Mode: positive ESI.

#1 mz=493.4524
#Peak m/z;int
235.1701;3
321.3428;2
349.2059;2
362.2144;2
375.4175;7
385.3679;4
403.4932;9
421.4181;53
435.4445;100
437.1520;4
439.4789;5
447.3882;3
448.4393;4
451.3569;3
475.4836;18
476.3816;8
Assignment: Candidate ion formulas, none certain: C29H57N4O2+ (42% of fragment height). Eluted at 2218 s.

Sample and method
Species: Mus musculus
MS platform: LTQ Orbitrap Velos
Preparation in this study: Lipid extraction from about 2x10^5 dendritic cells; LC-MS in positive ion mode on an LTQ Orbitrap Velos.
Time: 24 h
Material: dendritic cells
Treatment: West Nile virus wild type (WNV-NY)
Method: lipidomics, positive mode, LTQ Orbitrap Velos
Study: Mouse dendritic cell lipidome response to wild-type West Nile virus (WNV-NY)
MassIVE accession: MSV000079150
